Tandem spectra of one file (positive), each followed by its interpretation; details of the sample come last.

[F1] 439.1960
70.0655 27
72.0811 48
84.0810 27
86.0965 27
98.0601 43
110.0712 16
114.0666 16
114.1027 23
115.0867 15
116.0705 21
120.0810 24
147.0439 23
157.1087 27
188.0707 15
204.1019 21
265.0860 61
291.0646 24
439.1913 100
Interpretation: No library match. Formula: undetermined. Small ions: 120.0810 C8H10N+, 116.0705 C5H10NO2+, 115.0867 C5H11N2O+, 110.0712 C5H8N3+, 86.0965 C5H12N+, 84.0810 C5H10N+, 72.0811 C4H10N+, 70.0655 C4H8N+. Often a marker: 120.0810 (phenylalanine immonium), 110.0712 (histidine immonium), 86.0965 (leucine or isoleucine immonium); isomers are possible. Elutes at 2.7 min.

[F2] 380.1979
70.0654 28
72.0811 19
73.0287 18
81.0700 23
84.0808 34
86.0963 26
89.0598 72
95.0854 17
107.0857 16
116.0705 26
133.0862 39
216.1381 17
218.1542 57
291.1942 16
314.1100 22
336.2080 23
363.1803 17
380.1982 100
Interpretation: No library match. Formula candidates: C20H31NO4P+, score 0.57. Under C20H31NO4P+: assigned ions: 218.1542 C14H20NO+, 216.1381 C14H18NO+, 107.0857 C8H11+, 95.0854 C7H11+, 86.0963 C5H12N+, 84.0808 C5H10N+, 81.0700 C6H9+, 72.0811 C4H10N+, 70.0654 C4H8N+. Losses from the precursor: CO2 to 336.2080. Elutes at 2.7 min.

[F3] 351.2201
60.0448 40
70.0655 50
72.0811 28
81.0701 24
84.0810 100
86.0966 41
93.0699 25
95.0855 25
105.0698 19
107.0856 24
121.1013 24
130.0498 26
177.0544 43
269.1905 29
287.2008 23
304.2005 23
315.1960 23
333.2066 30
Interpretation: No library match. Formula: undetermined. Small ions: 130.0498 C5H8NO3+, 121.1013 C9H13+, 107.0856 C8H11+, 105.0698 C8H9+, 95.0855 C7H11+, 93.0699 C7H9+, 86.0966 C5H12N+, 84.0810 C5H10N+, 81.0701 C6H9+, 72.0811 C4H10N+, 70.0655 C4H8N+, 60.0448 C2H6NO+. Often a marker: 86.0966 (leucine or isoleucine immonium), 84.0810 (lysine or pipecolate immonium), 70.0655 (proline immonium); isomers are possible. Elutes at 2.7 min.

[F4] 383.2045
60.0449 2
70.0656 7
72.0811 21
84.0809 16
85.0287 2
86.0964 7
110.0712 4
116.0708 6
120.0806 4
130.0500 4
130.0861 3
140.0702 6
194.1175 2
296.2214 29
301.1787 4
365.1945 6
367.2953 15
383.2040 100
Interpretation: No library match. Formula: undetermined. Losses from the precursor: H2O to 365.1945. Small ions: 130.0500 C5H8NO3+, 120.0806 C8H10N+, 116.0708 C5H10NO2+, 86.0964 C5H12N+, 85.0287 C4H5O2+, 84.0809 C5H10N+, 72.0811 C4H10N+, 70.0656 C4H8N+, 60.0449 C2H6NO+. Often a marker: 86.0964 (leucine or isoleucine immonium), 84.0809 (lysine or pipecolate immonium), 70.0656 (proline immonium); isomers are possible. Elutes at 2.7 min.

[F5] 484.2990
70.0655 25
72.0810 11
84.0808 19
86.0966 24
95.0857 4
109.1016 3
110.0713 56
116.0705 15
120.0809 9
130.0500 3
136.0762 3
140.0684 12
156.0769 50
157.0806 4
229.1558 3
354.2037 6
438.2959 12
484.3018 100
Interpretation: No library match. Formula candidates: C24H42N3O7+, score 0.19. Losses from the precursor: CH2O2 to 438.2959. Small ions: 136.0762 C8H10NO+, 130.0500 C5H8NO3+, 120.0809 C8H10N+, 116.0705 C5H10NO2+, 109.1016 C8H13+, 95.0857 C7H11+, 86.0966 C5H12N+, 84.0808 C5H10N+, 72.0810 C4H10N+, 70.0655 C4H8N+. Often a marker: 120.0809 (phenylalanine immonium), 86.0966 (leucine or isoleucine immonium), 84.0808 (lysine or pipecolate immonium); isomers are possible. Elutes at 2.7 min.

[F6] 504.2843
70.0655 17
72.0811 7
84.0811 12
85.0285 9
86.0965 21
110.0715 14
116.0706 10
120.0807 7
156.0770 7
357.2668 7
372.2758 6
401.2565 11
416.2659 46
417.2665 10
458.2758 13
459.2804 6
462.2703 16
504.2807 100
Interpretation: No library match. Formula: undetermined. Small ions: 120.0807 C8H10N+, 116.0706 C5H10NO2+, 86.0965 C5H12N+, 85.0285 C4H5O2+, 84.0811 C5H10N+, 72.0811 C4H10N+, 70.0655 C4H8N+. Often a marker: 120.0807 (phenylalanine immonium), 86.0965 (leucine or isoleucine immonium), 84.0811 (lysine or pipecolate immonium); isomers are possible. Elutes at 2.7 min.

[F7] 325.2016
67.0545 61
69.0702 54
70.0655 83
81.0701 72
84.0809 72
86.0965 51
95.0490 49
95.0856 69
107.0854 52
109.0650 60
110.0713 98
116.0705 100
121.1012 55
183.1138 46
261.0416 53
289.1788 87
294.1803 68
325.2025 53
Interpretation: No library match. Formula: undetermined. Small ions: 121.1012 C9H13+, 116.0705 C5H10NO2+, 109.0650 C7H9O+, 107.0854 C8H11+, 95.0856 C7H11+, 86.0965 C5H12N+, 84.0809 C5H10N+, 81.0701 C6H9+, 70.0655 C4H8N+, 69.0702 C5H9+, 67.0545 C5H7+. Often a marker: 86.0965 (leucine or isoleucine immonium), 84.0809 (lysine or pipecolate immonium), 70.0655 (proline immonium); isomers are possible. Elutes at 2.7 min.

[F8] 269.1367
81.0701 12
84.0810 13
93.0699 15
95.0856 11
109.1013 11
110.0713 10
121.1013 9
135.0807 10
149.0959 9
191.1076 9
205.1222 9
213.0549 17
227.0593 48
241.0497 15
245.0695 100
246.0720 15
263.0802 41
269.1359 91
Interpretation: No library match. Formula: undetermined. Small ions: 135.0807 C9H11O+, 121.1013 C9H13+, 109.1013 C8H13+, 95.0856 C7H11+, 93.0699 C7H9+, 84.0810 C5H10N+, 81.0701 C6H9+. Elutes at 2.7 min.

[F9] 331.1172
86.0964 5
123.0440 10 C7H7O2+
139.0390 5 C7H7O3+
161.0596 8 C10H9O2+
191.0703 7 C11H11O3+
203.0705 8 C12H11O3+
211.0754 10 C14H11O2+
221.0603 10 C15H9O2+
225.0912 5 C15H13O2+
239.0703 39 C15H11O3+ (C3H8O3 lost)
240.0735 6
253.0859 22 C16H13O3+ (C2H6O3 lost)
267.1741 5
271.0961 100 C16H15O4+ (C2H4O2 lost)
272.0997 19
295.0957 16 C18H15O4+ (2 H2O lost)
313.1063 36 C18H17O5+ (H2O lost)
314.1108 8
Interpretation: Ion C18H19O6+, likely [M+H]+ of C18H18O6; structure open. Estimated probability 0.73. Elutes at 2.7 min.

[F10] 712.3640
70.0654 29 C4H8N+
72.0811 15 C4H10N+
84.0807 14 C5H10N+
86.0964 20 C5H12N+
116.0707 12 C5H10NO2+
120.0806 13 C8H10N+
140.0704 14 C7H10NO2+
166.0863 14 C9H12NO2+
177.0546 17 C10H9O3+
311.1378 16
337.1178 100
338.1230 44
339.1339 14
369.1455 22
370.1512 14
452.2179 23 C25H30N3O5+
478.1965 23 C26H28N3O6+
510.2238 38 C27H32N3O7+
Interpretation: Best ion formula, uncertain: C35H50N7O9+. This ion alone may not settle the call. Estimated probability 0.52. Elutes at 2.7 min.

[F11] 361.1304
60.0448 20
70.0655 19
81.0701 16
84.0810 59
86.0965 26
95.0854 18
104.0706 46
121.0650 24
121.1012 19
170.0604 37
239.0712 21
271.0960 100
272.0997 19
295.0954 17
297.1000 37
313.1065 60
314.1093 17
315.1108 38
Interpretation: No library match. Formula: undetermined. Small ions: 121.1012 C9H13+, 121.0650 C8H9O+, 104.0706 C4H10NO2+, 95.0854 C7H11+, 86.0965 C5H12N+, 84.0810 C5H10N+, 81.0701 C6H9+, 70.0655 C4H8N+, 60.0448 C2H6NO+. Often a marker: 86.0965 (leucine or isoleucine immonium), 84.0810 (lysine or pipecolate immonium), 70.0655 (proline immonium); isomers are possible. Elutes at 2.8 min.

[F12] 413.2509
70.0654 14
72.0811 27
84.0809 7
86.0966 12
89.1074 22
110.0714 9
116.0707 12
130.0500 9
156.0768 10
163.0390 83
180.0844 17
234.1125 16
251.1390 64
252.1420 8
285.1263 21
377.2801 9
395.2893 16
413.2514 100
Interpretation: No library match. Formula: undetermined. Small ions: 130.0500 C5H8NO3+, 116.0707 C5H10NO2+, 89.1074 C4H13N2+, 86.0966 C5H12N+, 84.0809 C5H10N+, 72.0811 C4H10N+, 70.0654 C4H8N+. Often a marker: 70.0654 (proline immonium); isomers are possible. Elutes at 2.8 min.

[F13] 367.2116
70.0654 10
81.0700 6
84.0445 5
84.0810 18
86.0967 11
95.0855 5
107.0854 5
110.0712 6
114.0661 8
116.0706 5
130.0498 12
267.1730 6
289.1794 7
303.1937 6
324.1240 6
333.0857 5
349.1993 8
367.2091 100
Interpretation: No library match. Formula: undetermined. Small ions: 130.0498 C5H8NO3+, 116.0706 C5H10NO2+, 114.0661 C4H8N3O+, 107.0854 C8H11+, 95.0855 C7H11+, 86.0967 C5H12N+, 84.0810 C5H10N+, 84.0445 C4H6NO+, 81.0700 C6H9+, 70.0654 C4H8N+. Often a marker: 86.0967 (leucine or isoleucine immonium), 84.0810 (lysine or pipecolate immonium), 84.0445 (glutamate or glutamine fragment); isomers are possible. Elutes at 2.8 min.

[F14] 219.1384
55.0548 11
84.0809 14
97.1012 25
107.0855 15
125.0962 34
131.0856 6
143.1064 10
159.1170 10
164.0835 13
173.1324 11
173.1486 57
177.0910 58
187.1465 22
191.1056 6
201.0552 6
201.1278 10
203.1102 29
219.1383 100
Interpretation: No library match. Formula: undetermined. Losses from the precursor: H2O to 201.1278, C3H6 to 177.0910, CH2O2 to 173.1324, C2H4O2 to 159.1170. Small ions: 173.1324 C13H17+, 159.1170 C12H15+, 131.0856 C10H11+, 107.0855 C8H11+, 97.1012 C7H13+, 84.0809 C5H10N+, 55.0548 C4H7+. Often a marker: 84.0809 (lysine or pipecolate immonium); isomers are possible. Elutes at 2.8 min.

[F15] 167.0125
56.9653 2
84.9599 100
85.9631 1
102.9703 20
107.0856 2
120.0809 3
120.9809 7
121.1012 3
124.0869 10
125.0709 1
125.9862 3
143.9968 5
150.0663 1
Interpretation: Probably not a sample metabolite as such: calcium adduct ion, CaC5H7N2O2+. Estimated probability 0.89. Elutes at 2.8 min.

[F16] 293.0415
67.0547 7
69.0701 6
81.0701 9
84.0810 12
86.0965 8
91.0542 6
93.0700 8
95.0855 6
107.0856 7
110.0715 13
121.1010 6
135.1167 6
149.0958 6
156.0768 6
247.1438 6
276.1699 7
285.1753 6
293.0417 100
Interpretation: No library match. Formula: undetermined. Small ions: 107.0856 C8H11+, 95.0855 C7H11+, 93.0700 C7H9+, 91.0542 C7H7+, 86.0965 C5H12N+, 84.0810 C5H10N+, 81.0701 C6H9+, 69.0701 C5H9+, 67.0547 C5H7+. Often a marker: 91.0542 (benzyl or tropylium), 86.0965 (leucine or isoleucine immonium), 84.0810 (lysine or pipecolate immonium); isomers are possible. Elutes at 2.8 min.

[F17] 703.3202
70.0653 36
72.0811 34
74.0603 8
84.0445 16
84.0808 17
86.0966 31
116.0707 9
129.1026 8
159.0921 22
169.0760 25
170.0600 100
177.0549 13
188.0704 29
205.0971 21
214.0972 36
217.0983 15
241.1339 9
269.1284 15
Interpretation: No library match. Formula: undetermined. Small ions: 159.0921 C10H11N2+, 129.1026 C6H13N2O+, 116.0707 C5H10NO2+, 86.0966 C5H12N+, 84.0808 C5H10N+, 84.0445 C4H6NO+, 74.0603 C3H8NO+, 72.0811 C4H10N+, 70.0653 C4H8N+. Often a marker: 159.0921 (tryptophan immonium), 86.0966 (leucine or isoleucine immonium), 84.0808 (lysine or pipecolate immonium); isomers are possible. Elutes at 2.8 min.

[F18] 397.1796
59.0495 2
70.0653 2
72.0811 2
84.0810 1
85.0285 1
86.0961 1
147.0440 4 C9H7O2+
148.0756 6 C9H10NO+
163.0390 3
176.1070 10 C11H14NO+
190.1224 1
192.1382 8 C12H18NO+
216.1384 8 C14H18NO+
217.1416 1
218.1182 1
234.1488 100 C14H20NO2+
235.1523 16
251.1390 1
Interpretation: Best ion formula, uncertain: C19H29N2O5S+. Likely class: Carboxylic acids and derivatives. Estimated probability 0.81. Elutes at 2.8 min.

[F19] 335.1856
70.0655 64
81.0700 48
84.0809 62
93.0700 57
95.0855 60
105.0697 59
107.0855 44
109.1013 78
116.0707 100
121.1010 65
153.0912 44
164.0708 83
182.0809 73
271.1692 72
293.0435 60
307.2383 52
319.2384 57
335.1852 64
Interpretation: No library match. Formula: undetermined. Losses from the precursor: CH2O2 + H2O to 271.1692. Small ions: 121.1010 C9H13+, 116.0707 C5H10NO2+, 109.1013 C8H13+, 107.0855 C8H11+, 105.0697 C8H9+, 95.0855 C7H11+, 93.0700 C7H9+, 84.0809 C5H10N+, 81.0700 C6H9+, 70.0655 C4H8N+. Often a marker: 84.0809 (lysine or pipecolate immonium), 70.0655 (proline immonium); isomers are possible. Elutes at 2.8 min.

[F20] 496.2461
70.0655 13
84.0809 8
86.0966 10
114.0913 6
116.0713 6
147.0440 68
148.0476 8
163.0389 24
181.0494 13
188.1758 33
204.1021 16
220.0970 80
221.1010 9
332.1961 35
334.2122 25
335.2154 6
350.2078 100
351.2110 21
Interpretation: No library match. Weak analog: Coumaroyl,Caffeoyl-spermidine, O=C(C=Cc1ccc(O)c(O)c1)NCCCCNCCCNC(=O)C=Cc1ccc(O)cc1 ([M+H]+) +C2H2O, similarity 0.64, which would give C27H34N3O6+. Formula: undetermined. Small ions: 116.0713 C5H10NO2+, 86.0966 C5H12N+, 84.0809 C5H10N+, 70.0655 C4H8N+. Elutes at 2.8 min.

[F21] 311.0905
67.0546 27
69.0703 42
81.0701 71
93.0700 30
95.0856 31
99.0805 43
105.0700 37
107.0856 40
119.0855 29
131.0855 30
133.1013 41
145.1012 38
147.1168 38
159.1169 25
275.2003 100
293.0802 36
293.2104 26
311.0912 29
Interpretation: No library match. Formula: undetermined. Losses from the precursor: H2O to 293.0802. Small ions: 159.1169 C12H15+, 145.1012 C11H13+, 133.1013 C10H13+, 131.0855 C10H11+, 119.0855 C9H11+, 107.0856 C8H11+, 105.0700 C8H9+, 95.0856 C7H11+, 93.0700 C7H9+, 81.0701 C6H9+, 69.0703 C5H9+, 67.0546 C5H7+. Elutes at 2.8 min.

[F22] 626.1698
70.0655 5
72.0809 2
84.0810 3
86.0964 6
110.0716 2
116.0709 3
117.0335 3
119.0493 2
120.0809 2
145.0285 34 C9H5O2+
146.0317 3
147.0445 4
175.0393 8 C10H7O3+
177.0547 100 C10H9O3+
178.0581 10
181.0494 21 C9H9O4+
207.0653 19 C11H11O4+
208.0690 1
Interpretation: Ion C27H32NO16+, likely [M+NH4]+ of C27H28O16; structure open. Estimated probability 0.74. Elutes at 2.8 min.

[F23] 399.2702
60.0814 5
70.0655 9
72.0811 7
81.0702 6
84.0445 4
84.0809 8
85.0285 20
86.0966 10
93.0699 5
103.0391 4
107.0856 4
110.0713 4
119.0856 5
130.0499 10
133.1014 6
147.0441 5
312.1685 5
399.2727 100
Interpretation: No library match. Formula: undetermined. Small ions: 133.1014 C10H13+, 130.0499 C5H8NO3+, 119.0856 C9H11+, 107.0856 C8H11+, 103.0391 C4H7O3+, 93.0699 C7H9+, 86.0966 C5H12N+, 85.0285 C4H5O2+, 84.0809 C5H10N+, 84.0445 C4H6NO+, 81.0702 C6H9+, 72.0811 C4H10N+, 70.0655 C4H8N+, 60.0814 C3H10N+. Often a marker: 86.0966 (leucine or isoleucine immonium), 85.0285 (the acylcarnitine marker), 84.0809 (lysine or pipecolate immonium); isomers are possible. Elutes at 2.8 min.

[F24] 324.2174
81.0700 52 C6H9+
84.0810 48 C5H10N+
86.0966 100 C5H12N+
93.0699 72 C7H9+
95.0856 74 C7H11+
105.0700 47 C8H9+
107.0856 42 C8H11+
111.0804 41 C7H11O+
112.0758 78 C6H10NO+
119.0856 40 C9H11+
121.1012 52 C9H13+
132.1020 53 C6H14NO2+
133.1012 98 C10H13+
147.1168 43 C11H15+
260.1643 41 C16H22NO2+ (C2H8O2 lost)
278.1749 54 C16H24NO3+ (C2H6O lost)
283.0847 56
324.2188 49 precursor
Interpretation: Ion C18H30NO4+, likely [M+H]+ of C18H29NO4; structure open. Estimated probability 0.71. Elutes at 2.8 min.

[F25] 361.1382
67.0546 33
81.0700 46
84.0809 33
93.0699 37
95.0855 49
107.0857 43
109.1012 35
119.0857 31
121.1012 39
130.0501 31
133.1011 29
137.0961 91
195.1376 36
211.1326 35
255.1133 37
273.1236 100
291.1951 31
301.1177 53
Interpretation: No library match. Formula candidates: C18H21N2O6+, score 0.60. If right, neutral C18H20N2O6, [M+H]+. Under C18H21N2O6+: peaks explained: 301.1177 C16H17N2O4+, 273.1236 C15H17N2O3+, 255.1133 C15H15N2O2+, 137.0961 C9H13O+, 133.1011 C10H13+, 130.0501 C5H8NO3+, 121.1012 C9H13+, 119.0857 C9H11+, 109.1012 C8H13+, 107.0857 C8H11+, 95.0855 C7H11+, 93.0699 C7H9+, 84.0809 C5H10N+, 81.0700 C6H9+, 67.0546 C5H7+. Losses from the precursor: C2H4O2 to 301.1177. Elutes at 2.8 min.

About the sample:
Source: Mus musculus
MS platform: Q Exactive
Study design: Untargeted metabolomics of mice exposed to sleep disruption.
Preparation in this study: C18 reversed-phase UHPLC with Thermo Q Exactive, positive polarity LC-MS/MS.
Strain: C57BL/6N
Treatment: sleep disruption (group not specified)
Method: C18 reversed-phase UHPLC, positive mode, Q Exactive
Project: ONR MouseStudy
Tags: Sleep disruption
MassIVE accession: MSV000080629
